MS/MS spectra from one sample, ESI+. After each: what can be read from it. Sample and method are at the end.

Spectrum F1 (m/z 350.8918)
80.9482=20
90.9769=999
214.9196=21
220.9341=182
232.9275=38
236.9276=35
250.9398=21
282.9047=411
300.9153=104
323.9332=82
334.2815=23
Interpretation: Reads as inorganic or metal-containing ion. Eluted at 3.1 min. Energy setting: 25.

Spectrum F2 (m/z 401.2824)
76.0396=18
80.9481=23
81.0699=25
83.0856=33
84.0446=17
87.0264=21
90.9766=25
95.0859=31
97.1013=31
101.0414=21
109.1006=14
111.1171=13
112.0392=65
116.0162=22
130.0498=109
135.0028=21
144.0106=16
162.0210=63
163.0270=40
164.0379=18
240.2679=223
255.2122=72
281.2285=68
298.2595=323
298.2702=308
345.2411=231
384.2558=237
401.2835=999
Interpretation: Ion C21H41N2O3S+, likely [M+H]+ of C21H40N2O3S; structure open. Eluted at 3.1 min. Energy setting: 25.
Possible structures for C21H40N2O3S [M+H]+ (probability): CCCCCCCCCCCCCCCC1NC(C(=O)NCC(=O)O)CS1 (in silico) 21%; none of these 79%
Peak formulas, by exact mass: m/z 76.0396 C2H6NO2+; m/z 81.0699 C6H9+; m/z 83.0856 C6H11+; m/z 84.0446 C4H6NO+; m/z 87.0264 C4H7S+; m/z 95.0859 C7H11+; m/z 97.1013 C7H13+; m/z 101.0414 C5H9S+; m/z 109.1006 C8H13+; m/z 111.1171 C8H15+; m/z 112.0392 C5H6NO2+; m/z 116.0162 C4H6NOS+; m/z 130.0498 C5H8NO3+; m/z 144.0106 C5H6NO2S+; m/z 164.0379 C5H10NO3S+; m/z 240.2679 C16H34N+ loss of C5H7NO3S; m/z 384.2558 C21H38NO3S+ loss of NH3; m/z 401.2835 C21H41N2O3S+ precursor

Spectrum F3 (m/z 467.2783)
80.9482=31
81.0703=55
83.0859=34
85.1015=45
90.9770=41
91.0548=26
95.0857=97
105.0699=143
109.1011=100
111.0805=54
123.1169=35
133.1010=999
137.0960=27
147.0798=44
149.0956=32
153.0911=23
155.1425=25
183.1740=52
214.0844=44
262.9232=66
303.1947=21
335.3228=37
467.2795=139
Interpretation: Ranked ion formulas (unconfirmed): C29H39O5+ (score 0.89, explains 73%). Assuming C29H39O5+: main product ions: 183.1740 C12H23O+, 147.0798 C10H11O+, 133.1010 C10H13+, 111.0805 C7H11O+, 109.1011 C8H13+, 105.0699 C8H9+, 95.0857 C7H11+, 85.1015 C6H13+, 81.0703 C6H9+. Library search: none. Eluted at 3.1 min. Energy setting: 25.

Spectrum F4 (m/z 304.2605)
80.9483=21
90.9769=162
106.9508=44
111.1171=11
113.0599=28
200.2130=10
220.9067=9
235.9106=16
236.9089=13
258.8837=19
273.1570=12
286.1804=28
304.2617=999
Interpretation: Ion formula C18H35NNaO+; adduct and structure open. Another ion of the same compound would help confirm this. Eluted at 3.1 min. Energy setting: 25.

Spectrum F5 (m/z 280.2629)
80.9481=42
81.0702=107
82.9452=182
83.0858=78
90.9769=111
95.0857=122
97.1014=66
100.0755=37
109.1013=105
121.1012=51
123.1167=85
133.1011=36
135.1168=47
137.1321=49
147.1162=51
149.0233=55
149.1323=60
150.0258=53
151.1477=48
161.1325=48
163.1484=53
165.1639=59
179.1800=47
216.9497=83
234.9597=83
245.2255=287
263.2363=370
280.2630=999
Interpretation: Probably FA 18:2 amide, C18H33NO, as [M+H]+. A better scan would help confirm this. Eluted at 3.1 min. Energy setting: 25.
Peak formulas, by exact mass: m/z 81.0702 C6H9+ loss of C12H25NO; m/z 83.0858 C6H11+ loss of C12H23NO; m/z 95.0857 C7H11+ loss of C11H23NO; m/z 97.1014 C7H13+ loss of C11H21NO; m/z 100.0755 C5H10NO+ loss of C13H24; m/z 109.1013 C8H13+ loss of C10H21NO; m/z 121.1012 C9H13+ loss of C9H21NO; m/z 123.1167 C9H15+ loss of C9H19NO; m/z 133.1011 C10H13+ loss of C8H21NO; m/z 135.1168 C10H15+ loss of C8H19NO; m/z 137.1321 C10H17+ loss of C8H17NO; m/z 147.1162 C11H15+ loss of C7H19NO; m/z 149.1323 C11H17+ loss of C7H17NO; m/z 151.1477 C11H19+ loss of C7H15NO; m/z 163.1484 C12H19+ loss of C6H15NO; m/z 165.1639 C12H21+ loss of C6H13NO; m/z 179.1800 C13H23+ loss of C5H11NO; m/z 263.2363 C18H31O+ loss of NH3; m/z 280.2630 C18H34NO+ precursor

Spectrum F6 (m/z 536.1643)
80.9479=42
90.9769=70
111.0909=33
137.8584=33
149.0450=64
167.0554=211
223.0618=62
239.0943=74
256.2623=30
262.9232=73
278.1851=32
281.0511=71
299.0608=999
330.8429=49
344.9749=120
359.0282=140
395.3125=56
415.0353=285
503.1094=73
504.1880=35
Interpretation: Reads as siloxane background ion. Eluted at 3.1 min. Energy setting: 25.

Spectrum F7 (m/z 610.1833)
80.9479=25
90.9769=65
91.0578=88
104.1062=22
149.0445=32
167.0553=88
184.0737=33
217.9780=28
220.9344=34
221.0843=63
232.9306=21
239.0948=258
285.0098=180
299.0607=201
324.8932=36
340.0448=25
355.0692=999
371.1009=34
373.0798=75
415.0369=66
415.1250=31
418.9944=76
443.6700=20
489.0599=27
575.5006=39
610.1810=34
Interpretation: Reads as siloxane background ion. Eluted at 3.1 min. Energy setting: 25.

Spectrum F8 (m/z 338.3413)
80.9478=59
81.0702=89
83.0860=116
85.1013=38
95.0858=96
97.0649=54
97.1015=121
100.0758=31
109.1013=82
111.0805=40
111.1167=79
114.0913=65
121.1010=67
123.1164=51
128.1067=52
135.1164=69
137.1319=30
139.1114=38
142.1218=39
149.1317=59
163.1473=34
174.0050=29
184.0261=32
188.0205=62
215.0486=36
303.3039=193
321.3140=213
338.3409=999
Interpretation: Ion formula C22H44NO+; adduct and structure open. Class: Fatty Acyls. Eluted at 3.1 min. Energy setting: 25.
Peak formulas, by exact mass: m/z 81.0702 C6H9+; m/z 83.0860 C6H11+; m/z 85.1013 C6H13+; m/z 95.0858 C7H11+; m/z 97.0649 C6H9O+; m/z 97.1015 C7H13+; m/z 100.0758 C5H10NO+; m/z 109.1013 C8H13+; m/z 111.0805 C7H11O+; m/z 111.1167 C8H15+; m/z 114.0913 C6H12NO+; m/z 121.1010 C9H13+; m/z 123.1164 C9H15+; m/z 128.1067 C7H14NO+; m/z 135.1164 C10H15+; m/z 137.1319 C10H17+; m/z 139.1114 C9H15O+ loss of C13H29N; m/z 149.1317 C11H17+ loss of C11H27NO; m/z 163.1473 C12H19+ loss of C10H25NO; m/z 303.3039 C22H39+ loss of H2O + NH3; m/z 338.3409 C22H44NO+ precursor

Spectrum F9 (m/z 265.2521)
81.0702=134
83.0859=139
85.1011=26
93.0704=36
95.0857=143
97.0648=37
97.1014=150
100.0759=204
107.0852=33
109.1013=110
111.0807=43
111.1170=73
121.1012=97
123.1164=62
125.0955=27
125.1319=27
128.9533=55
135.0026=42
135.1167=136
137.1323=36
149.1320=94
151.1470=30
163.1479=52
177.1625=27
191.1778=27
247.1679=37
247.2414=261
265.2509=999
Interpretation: Mass differences fit H2O to 247.2414. Fragments with one fitting formula: 163.1479 C12H19+, 137.1323 C10H17+, 135.1167 C10H15+, 123.1164 C9H15+, 121.1012 C9H13+, 111.1170 C8H15+, 111.0807 C7H11O+, 109.1013 C8H13+, 107.0852 C8H11+, 97.1014 C7H13+, 97.0648 C6H9O+, 95.0857 C7H11+, 93.0704 C7H9+, 85.1011 C6H13+, 83.0859 C6H11+, 81.0702 C6H9+. Formula: undetermined. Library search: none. Eluted at 3.1 min. Energy setting: 25.

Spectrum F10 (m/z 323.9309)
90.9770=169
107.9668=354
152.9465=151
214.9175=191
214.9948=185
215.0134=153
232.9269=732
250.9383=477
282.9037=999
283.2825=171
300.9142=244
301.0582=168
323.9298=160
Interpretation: Reads as inorganic or metal-containing ion. Eluted at 3.1 min. Energy setting: 25.

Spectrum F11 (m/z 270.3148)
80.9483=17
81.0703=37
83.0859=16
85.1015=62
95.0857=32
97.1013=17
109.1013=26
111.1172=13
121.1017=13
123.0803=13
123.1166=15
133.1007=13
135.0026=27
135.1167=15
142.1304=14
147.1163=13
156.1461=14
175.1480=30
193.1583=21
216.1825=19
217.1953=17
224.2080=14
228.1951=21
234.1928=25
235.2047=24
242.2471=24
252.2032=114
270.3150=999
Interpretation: Ion formula C18H40N+; adduct and structure open. Eluted at 3.0 min. Energy setting: 25.

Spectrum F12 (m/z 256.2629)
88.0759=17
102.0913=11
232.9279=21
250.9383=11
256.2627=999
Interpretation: Ion C16H34NO+, likely [M+H]+ of C16H33NO; structure open. Eluted at 3.1 min. Energy setting: 25.

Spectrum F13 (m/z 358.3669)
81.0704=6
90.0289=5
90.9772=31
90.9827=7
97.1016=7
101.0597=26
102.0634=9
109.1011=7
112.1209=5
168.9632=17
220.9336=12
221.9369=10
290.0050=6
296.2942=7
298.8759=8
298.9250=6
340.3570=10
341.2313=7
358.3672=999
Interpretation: Mass differences fit H2O to 340.3570. Fragments with one fitting formula: 109.1011 C8H13+, 101.0597 C5H9O2+, 97.1016 C7H13+, 81.0704 C6H9+. Formula: undetermined. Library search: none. Eluted at 3.1 min. Energy setting: 25.

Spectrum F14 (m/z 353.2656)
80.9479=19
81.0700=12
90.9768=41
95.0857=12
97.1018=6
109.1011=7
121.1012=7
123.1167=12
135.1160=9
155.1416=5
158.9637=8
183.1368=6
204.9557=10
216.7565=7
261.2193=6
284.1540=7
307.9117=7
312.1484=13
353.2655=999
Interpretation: Fragments with one fitting formula: 123.1167 C9H15+, 121.1012 C9H13+, 109.1011 C8H13+, 97.1018 C7H13+, 95.0857 C7H11+, 81.0700 C6H9+. Formula: undetermined. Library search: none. Eluted at 3.1 min. Energy setting: 25.

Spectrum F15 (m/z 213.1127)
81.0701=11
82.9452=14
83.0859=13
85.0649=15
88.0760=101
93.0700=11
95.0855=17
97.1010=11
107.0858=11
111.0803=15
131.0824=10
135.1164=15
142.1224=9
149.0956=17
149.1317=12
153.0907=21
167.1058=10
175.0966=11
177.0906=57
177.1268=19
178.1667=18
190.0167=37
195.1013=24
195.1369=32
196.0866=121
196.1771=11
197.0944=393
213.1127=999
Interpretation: Ion C12H13N4+, likely [M+H]+ of C12H12N4; structure open. Eluted at 3.0 min. Energy setting: 25.
Possible structures for C12H12N4 [M+H]+ (probability): carbazole-3,6,9-triamine, Nc1ccc2c(c1)c1cc(N)ccc1n2N 13%; carbazole-2,7,9-triamine, Nc1ccc2c3ccc(N)cc3n(N)c2c1 10%; 5,10-dihydrophenazine-2,8-diamine, Nc1ccc2c(c1)Nc1cc(N)ccc1N2 5%; biphenylene-2,3,6,7-tetramine, Nc1cc2c(cc1N)-c1cc(N)c(N)cc1-2 5%; none of these 67%
Peak formulas, by exact mass: m/z 196.0866 C12H10N3+ loss of NH3; m/z 197.0944 C12H11N3+•; m/z 213.1127 C12H13N4+ precursor

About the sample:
Organism or sample type: Homo sapiens
Acquired on: ABI Sciex 6600 TripleTOF
Genotype: wild type
Material: Cultured cells
Strain: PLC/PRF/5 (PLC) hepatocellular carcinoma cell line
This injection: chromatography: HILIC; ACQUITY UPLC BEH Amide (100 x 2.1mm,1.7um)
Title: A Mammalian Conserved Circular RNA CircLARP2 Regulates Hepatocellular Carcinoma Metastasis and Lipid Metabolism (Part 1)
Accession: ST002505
